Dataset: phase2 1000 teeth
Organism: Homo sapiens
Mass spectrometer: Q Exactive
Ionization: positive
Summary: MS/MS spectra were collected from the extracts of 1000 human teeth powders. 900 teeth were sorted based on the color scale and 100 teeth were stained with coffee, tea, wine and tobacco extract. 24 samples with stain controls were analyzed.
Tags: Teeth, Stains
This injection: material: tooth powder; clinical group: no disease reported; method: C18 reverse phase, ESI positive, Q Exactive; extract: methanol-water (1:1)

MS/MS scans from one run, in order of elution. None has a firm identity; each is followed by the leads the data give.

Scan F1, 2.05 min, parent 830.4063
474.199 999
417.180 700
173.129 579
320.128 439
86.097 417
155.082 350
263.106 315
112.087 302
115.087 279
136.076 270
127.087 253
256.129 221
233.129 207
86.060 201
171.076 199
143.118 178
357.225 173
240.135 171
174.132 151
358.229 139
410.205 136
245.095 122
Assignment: Fragments with one fitting formula: 171.076 C7H11N2O3+, 155.082 C7H11N2O2+, 136.076 C8H10NO+, 115.087 C5H11N2O+, 86.097 C5H12N+, 86.060 C4H8NO+. Often a marker: 136.076 (tyrosine immonium), 86.097 (leucine or isoleucine immonium); isomers are possible. Formula: undetermined. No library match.

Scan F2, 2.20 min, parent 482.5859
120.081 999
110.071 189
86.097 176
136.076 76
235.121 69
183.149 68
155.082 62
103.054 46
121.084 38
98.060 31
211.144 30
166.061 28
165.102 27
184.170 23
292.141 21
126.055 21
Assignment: Fragments with one fitting formula: 155.082 C7H11N2O2+, 120.081 C8H10N+, 86.097 C5H12N+. Often a marker: 120.081 (phenylalanine immonium), 86.097 (leucine or isoleucine immonium); isomers are possible. Formula: undetermined. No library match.

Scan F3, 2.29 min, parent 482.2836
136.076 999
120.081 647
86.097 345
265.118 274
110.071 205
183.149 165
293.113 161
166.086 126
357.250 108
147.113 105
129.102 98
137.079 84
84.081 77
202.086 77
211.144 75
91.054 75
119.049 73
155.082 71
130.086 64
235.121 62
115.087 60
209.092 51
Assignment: Fragments with one fitting formula: 147.113 C6H15N2O2+, 120.081 C8H10N+, 115.087 C5H11N2O+, 91.054 C7H7+, 86.097 C5H12N+, 84.081 C5H10N+. Often a marker: 120.081 (phenylalanine immonium), 86.097 (leucine or isoleucine immonium); isomers are possible. Formula: undetermined. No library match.

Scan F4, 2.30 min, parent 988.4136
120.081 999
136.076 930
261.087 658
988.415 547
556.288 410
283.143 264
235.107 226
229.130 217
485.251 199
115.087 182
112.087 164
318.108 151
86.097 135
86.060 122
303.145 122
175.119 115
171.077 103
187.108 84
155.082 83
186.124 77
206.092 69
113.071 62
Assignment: Fragments with one fitting formula: 155.082 C7H11N2O2+, 120.081 C8H10N+, 115.087 C5H11N2O+, 113.071 C5H9N2O+, 112.087 C5H10N3+, 86.097 C5H12N+, 86.060 C4H8NO+. Often a marker: 120.081 (phenylalanine immonium); isomers are possible. Formula: undetermined. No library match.

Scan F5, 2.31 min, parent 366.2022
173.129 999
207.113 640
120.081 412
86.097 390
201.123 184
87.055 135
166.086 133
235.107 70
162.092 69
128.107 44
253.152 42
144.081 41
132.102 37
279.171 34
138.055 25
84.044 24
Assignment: Tentatively Ser-Leu-Phe, CC(C)CC(NC(=O)C(N)CO)C(=O)NC(Cc1ccccc1)C(=O)O or a related isomer (C18H27N3O5, [M+H]+). Likely class: Polypeptides.
Assigned peaks: 86.097 = C5H12N+ | 87.055 = C3H7N2O+ | 120.081 = C8H10N+ | 128.107 = C7H14NO+ | 144.081 = C10H10N+ | 162.092 = C10H12NO+ | 166.086 = C9H12NO2+ | 173.129 = C8H17N2O2+ | 201.123 = C9H17N2O3+ | 207.113 = C11H15N2O2+ | 235.107 = C12H15N2O3+
Structure candidates for C18H27N3O5 [M+H]+, most likely first: Ser-Leu-Phe, CC(C)CC(NC(=O)C(N)CO)C(=O)NC(Cc1ccccc1)C(=O)O, p=26% | Ser-Ile-Phe, CCC(C)C(NC(=O)C(N)CO)C(=O)NC(Cc1ccccc1)C(=O)O, p=7% | none of these, p=67%

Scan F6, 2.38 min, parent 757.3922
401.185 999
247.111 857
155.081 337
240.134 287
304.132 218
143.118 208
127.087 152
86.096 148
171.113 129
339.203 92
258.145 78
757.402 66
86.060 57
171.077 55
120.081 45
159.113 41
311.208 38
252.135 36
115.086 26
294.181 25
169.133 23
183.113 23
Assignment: Fragments with one fitting formula: 86.096 C5H12N+, 86.060 C4H8NO+. Formula: undetermined. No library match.

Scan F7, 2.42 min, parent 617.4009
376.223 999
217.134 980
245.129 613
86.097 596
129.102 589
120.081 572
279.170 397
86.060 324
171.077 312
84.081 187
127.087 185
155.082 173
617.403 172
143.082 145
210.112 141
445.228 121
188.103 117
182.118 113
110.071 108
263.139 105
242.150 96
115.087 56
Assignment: Likely formula C32H52N6O6 ([M+H]+, ion C32H53N6O6+).
Assigned peaks: 84.081 = C5H10N+ | 86.060 = C4H8NO+ | 86.097 = C5H12N+ | 110.071 = C5H8N3+ | 115.087 = C5H11N2O+ | 120.081 = C8H10N+ | 127.087 = C6H11N2O+ | 129.102 = C6H13N2O+ | 143.082 = C6H11N2O2+ | 155.082 = C7H11N2O2+ | 171.077 = C7H11N2O3+ | 182.118 = C10H16NO2+ | 188.103 = C7H14N3O3+ | 210.112 = C11H16NO3+ | 217.134 = C13H17N2O+ | 242.150 = C11H20N3O3+ | 245.129 = C14H17N2O2+ | 263.139 = C14H19N2O3+ | 279.170 = C15H23N2O3+ | 376.223 = C20H30N3O4+ | 617.403 = precursor
Structure candidates for C32H52N6O6 [M+H]+, most likely first: CCC(C)C(N)C(=O)NC(CCCCN)C(=O)N1CCCC1C(=O)NC(Cc1ccccc1)C(=O)NC(CC(C)C)C(=O)O (in silico), p=8% | CCC(C)C(N)C(=O)NC(CCCCN)C(=O)N1CCCC1C(=O)NC(Cc1ccccc1)C(=O)NC(C(=O)O)C(C)CC (in silico), p=5% | none of these, p=87%

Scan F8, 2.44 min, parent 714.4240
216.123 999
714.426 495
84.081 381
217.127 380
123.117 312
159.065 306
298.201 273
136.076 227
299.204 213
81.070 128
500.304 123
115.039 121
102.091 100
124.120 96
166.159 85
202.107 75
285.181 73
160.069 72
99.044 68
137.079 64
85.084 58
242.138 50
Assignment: Fragments with one fitting formula: 166.159 C11H20N+, 123.117 C9H15+, 115.039 C5H7O3+, 84.081 C5H10N+, 81.070 C6H9+. Often a marker: 84.081 (lysine or pipecolate immonium); isomers are possible. Formula: undetermined. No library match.

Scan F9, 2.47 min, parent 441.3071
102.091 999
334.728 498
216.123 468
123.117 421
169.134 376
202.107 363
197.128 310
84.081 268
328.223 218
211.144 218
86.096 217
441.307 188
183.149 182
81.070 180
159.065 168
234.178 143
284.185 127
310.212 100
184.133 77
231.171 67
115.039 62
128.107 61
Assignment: Likely formula C22H40N4O5 ([M+H]+, ion C22H41N4O5+). This scan alone may not settle the call.
Assigned peaks: 81.070 = C6H9+ | 84.081 = C5H10N+ | 86.096 = C5H12N+ | 102.091 = C5H12NO+ | 115.039 = C5H7O3+ | 123.117 = C9H15+ | 128.107 = C7H14NO+ | 159.065 = C7H11O4+ | 169.134 = C9H17N2O+ | 183.149 = C10H19N2O+ | 184.133 = C10H18NO2+ | 197.128 = C10H17N2O2+ | 202.107 = C9H16NO4+ | 211.144 = C11H19N2O2+ | 216.123 = C10H18NO4+ | 231.171 = C11H23N2O3+ | 284.185 = C15H26NO4+ | 310.212 = C16H28N3O3+ | 328.223 = C16H30N3O4+ | 441.307 = precursor

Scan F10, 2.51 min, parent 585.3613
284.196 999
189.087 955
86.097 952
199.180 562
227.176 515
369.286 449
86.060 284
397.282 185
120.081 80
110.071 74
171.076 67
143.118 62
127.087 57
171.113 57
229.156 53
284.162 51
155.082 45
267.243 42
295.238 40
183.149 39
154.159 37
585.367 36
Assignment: Ion formula probably C27H49N6O8+.
Assigned peaks: 86.060 = C4H8NO+ | 86.097 = C5H12N+ | 110.071 = C5H8N3+ | 120.081 = C8H10N+ | 127.087 = C6H11N2O+ | 143.118 = C7H15N2O+ | 155.082 = C7H11N2O2+ | 171.076 = C7H11N2O3+ | 171.113 = C8H15N2O2+ | 189.087 = C7H13N2O4+ | 199.180 = C11H23N2O+ | 227.176 = C12H23N2O2+ | 267.243 = C16H31N2O+ | 284.196 = C14H26N3O3+ | 295.238 = C17H31N2O2+ | 369.286 = C19H37N4O3+ | 585.367 = precursor

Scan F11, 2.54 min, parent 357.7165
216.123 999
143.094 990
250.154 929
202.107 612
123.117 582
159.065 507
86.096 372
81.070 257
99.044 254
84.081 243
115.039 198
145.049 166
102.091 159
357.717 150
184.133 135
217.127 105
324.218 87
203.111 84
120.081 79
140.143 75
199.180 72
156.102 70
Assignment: Fragments with one fitting formula: 140.143 C9H18N+, 123.117 C9H15+, 120.081 C8H10N+, 115.039 C5H7O3+, 102.091 C5H12NO+, 86.096 C5H12N+, 84.081 C5H10N+, 81.070 C6H9+. Often a marker: 86.096 (leucine or isoleucine immonium), 84.081 (lysine or pipecolate immonium); isomers are possible. Formula: undetermined. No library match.

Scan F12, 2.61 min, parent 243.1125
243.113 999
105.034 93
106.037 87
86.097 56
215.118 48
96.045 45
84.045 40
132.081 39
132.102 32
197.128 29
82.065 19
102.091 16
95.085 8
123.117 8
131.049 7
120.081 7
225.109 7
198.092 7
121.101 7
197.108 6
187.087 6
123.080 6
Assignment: Composition C14H15N2O2+; not identified further. This scan alone may not settle the call.
Assigned peaks: 82.065 = C5H8N+ | 84.045 = C4H6NO+ | 95.085 = C7H11+ | 96.045 = C5H6NO+ | 105.034 = C7H5O+ | 120.081 = C8H10N+ | 123.080 = C8H11O+ | 131.049 = C9H7O+ | 132.081 = C9H10N+ | 187.087 = C11H11N2O+ | 197.108 = C13H13N2+ | 198.092 = C13H12NO+ | 215.118 = C13H15N2O+ | 243.113 = precursor

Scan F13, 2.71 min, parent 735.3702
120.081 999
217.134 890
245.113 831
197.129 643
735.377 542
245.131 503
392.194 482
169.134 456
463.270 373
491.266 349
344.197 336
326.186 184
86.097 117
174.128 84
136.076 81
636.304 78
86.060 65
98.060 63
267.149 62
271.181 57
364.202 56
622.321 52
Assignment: Fragments with one fitting formula: 174.128 C12H16N+, 120.081 C8H10N+, 98.060 C5H8NO+, 86.097 C5H12N+, 86.060 C4H8NO+. Often a marker: 120.081 (phenylalanine immonium); isomers are possible. Formula: undetermined. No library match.

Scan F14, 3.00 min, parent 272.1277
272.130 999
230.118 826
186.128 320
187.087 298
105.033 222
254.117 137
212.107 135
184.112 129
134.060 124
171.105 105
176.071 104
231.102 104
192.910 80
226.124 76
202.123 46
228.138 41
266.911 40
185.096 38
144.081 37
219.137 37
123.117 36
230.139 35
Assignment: Likely formula C16H17NO3 ([M+H]+, ion C16H18NO3+).
Assigned peaks: 105.033 = C7H5O+ | 134.060 = C8H8NO+ | 144.081 = C10H10N+ | 171.105 = C12H13N+• | 176.071 = C10H10NO2+ | 184.112 = C13H14N+ | 185.096 = C13H13O+ | 186.128 = C13H16N+ | 202.123 = C13H16NO+ | 212.107 = C14H14NO+ | 226.124 = C15H16NO+ | 228.138 = C15H18NO+ | 230.118 = C14H16NO2+ | 231.102 = C14H15O3+ | 254.117 = C16H16NO2+ | 272.130 = precursor

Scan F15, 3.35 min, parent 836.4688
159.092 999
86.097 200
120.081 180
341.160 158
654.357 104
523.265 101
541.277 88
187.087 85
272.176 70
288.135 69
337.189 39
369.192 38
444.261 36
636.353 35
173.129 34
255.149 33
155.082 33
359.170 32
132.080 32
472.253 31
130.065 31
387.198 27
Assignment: Fragments with one fitting formula: 159.092 C10H11N2+, 120.081 C8H10N+, 86.097 C5H12N+. Often a marker: 159.092 (tryptophan immonium), 120.081 (phenylalanine immonium), 86.097 (leucine or isoleucine immonium); isomers are possible. Formula: undetermined. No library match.

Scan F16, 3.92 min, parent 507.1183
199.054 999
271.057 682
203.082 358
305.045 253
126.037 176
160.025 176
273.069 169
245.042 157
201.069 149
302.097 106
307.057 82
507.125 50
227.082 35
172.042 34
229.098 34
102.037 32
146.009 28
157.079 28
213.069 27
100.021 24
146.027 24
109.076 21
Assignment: Likely formula C22H26N4O4S3 ([M+H]+, ion C22H27N4O4S3+).
Assigned peaks: 126.037 = C6H8NS+ | 160.025 = C6H10NS2+ | 203.082 = C11H11N2O2+

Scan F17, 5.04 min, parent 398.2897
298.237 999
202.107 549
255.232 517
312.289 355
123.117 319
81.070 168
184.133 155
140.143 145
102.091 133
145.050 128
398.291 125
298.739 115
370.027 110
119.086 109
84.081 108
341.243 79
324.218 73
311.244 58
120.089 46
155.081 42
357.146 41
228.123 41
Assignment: Likely formula C22H39NO5 ([M+H]+, ion C22H40NO5+).
Assigned peaks: 81.070 = C6H9+ | 84.081 = C5H10N+ | 102.091 = C5H12NO+ | 119.086 = C9H11+ | 123.117 = C9H15+ | 140.143 = C9H18N+ | 145.050 = C6H9O4+ | 184.133 = C10H18NO2+ | 202.107 = C9H16NO4+ | 228.123 = C11H18NO4+ | 255.232 = C16H31O2+ | 298.237 = C17H32NO3+ | 312.289 = C19H38NO2+ | 324.218 = C18H30NO4+ | 398.291 = precursor
